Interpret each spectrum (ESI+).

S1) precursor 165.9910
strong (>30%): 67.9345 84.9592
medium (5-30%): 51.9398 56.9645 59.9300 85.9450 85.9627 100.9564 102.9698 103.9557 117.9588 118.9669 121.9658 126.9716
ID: Reads as inorganic or metal-containing ion. Eluted at 811 s.

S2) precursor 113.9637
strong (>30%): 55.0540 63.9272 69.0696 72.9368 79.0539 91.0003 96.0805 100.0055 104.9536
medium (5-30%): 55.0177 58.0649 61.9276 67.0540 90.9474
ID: No confident match or formula. Eluted at 816 s.

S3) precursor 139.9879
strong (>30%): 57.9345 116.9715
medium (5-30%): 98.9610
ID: Reads as inorganic or metal-containing ion. Eluted at 816 s.

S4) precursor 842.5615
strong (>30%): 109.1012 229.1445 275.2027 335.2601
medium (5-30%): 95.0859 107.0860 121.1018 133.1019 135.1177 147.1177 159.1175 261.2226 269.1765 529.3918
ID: By mass alone: 109.1012 C8H13+, 95.0859 C7H11+. Eluted at 812 s.

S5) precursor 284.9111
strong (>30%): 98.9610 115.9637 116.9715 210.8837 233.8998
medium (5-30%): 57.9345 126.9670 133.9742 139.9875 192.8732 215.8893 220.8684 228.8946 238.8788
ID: Reads as inorganic or metal-containing ion. Eluted at 813 s.

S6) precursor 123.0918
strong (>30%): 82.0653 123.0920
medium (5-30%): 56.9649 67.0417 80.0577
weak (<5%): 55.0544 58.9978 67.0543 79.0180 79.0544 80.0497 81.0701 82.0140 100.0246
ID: By mass alone: 82.0653 C5H8N+, 81.0701 C6H9+, 80.0497 C5H6N+, 79.0544 C6H7+, 67.0543 C5H7+, 55.0544 C4H7+. Eluted at 817 s.

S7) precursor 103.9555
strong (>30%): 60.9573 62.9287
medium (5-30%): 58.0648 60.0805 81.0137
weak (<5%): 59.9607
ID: Reads as inorganic or metal-containing ion. Eluted at 813 s.

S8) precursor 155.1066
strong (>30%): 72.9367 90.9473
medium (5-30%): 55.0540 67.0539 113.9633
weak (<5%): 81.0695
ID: Ion C9H15O2+, likely [M+H]+ of C9H14O2; structure open. Much of the strong signal is not assigned to this ion. Eluted at 809 s.

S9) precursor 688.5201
strong (>30%): 89.0593 [C4H9O2+] 133.0856 [C6H13O3+]
medium (5-30%): 87.0436 [C4H7O2+] 177.1121 [C8H17O4+]
ID: Ion C34H74NO12+, likely [M+NH4]+ of C34H70O12; structure open. Likely class: Organooxygen compounds. Eluted at 810 s.
Candidates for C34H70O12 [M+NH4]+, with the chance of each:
CCCCCCCCCCCCOCCOCCOCCOCCOCCOCCOCCOCCOCCOCCOCCO (36%)
CCCCCCCCCCC(C)OCCOCCOCCOCCOCCOCCOCCOCCOCCOCCOCCO (in silico) (4%)
none of these (60%)

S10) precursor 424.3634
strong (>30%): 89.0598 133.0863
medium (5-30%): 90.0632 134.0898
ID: Likely Laureth-5, CCCCCCCCCCCCOCCOCCOCCOCCOCCO or a close isomer (C22H46O6, [M+NH4]+). Likely class: Organooxygen compounds. A better scan would help confirm this. Eluted at 814 s.
Candidates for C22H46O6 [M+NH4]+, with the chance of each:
Laureth-5, CCCCCCCCCCCCOCCOCCOCCOCCOCCO (76%)
none of these (24%)

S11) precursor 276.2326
strong (>30%): 98.0596 [C5H8NO+ loss of C13H22] 107.0488 [C7H7O+ loss of C11H23N]
medium (5-30%): 57.0696 [C4H9+] 67.0539 [C5H7+] 69.0695 [C5H9+] 70.0648 [C4H8N+] 72.0804 [C4H10N+] 79.0539 [C6H7+ loss of C12H23NO] 81.0695 [C6H9+ loss of C12H21NO] 93.0695 [C7H9+ loss of C11H21NO] 95.0851 [C7H11+ loss of C11H19NO] 107.0852 [C8H11+ loss of C10H19NO] 137.0831 [C8H11NO+•] 276.2321 [precursor]
ID: Tentatively the lipid FA 14:3 amide of pyrrolidine (C18H29NO, [M+H]+). Eluted at 818 s.

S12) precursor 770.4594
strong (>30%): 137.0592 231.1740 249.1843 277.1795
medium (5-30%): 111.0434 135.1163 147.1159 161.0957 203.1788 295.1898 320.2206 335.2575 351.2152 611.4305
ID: By mass alone: 147.1159 C11H15+, 135.1163 C10H15+. Eluted at 814 s.

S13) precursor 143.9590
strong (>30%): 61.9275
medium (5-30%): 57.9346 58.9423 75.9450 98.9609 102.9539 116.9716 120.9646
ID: Reads as inorganic or metal-containing ion. Eluted at 814 s.

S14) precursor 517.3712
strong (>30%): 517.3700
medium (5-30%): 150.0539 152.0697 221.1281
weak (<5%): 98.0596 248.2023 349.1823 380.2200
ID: Ion formula probably C26H54NaO8+. This ion alone may not settle the call. Eluted at 818 s.

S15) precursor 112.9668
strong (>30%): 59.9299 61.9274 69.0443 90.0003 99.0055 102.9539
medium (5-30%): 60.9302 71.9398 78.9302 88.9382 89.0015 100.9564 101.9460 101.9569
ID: Reads as inorganic or metal-containing ion. Eluted at 811 s.

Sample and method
Organism: Piper arboreum
Run details: method: Orbitrap ID-X, LC-MS/MS
Title: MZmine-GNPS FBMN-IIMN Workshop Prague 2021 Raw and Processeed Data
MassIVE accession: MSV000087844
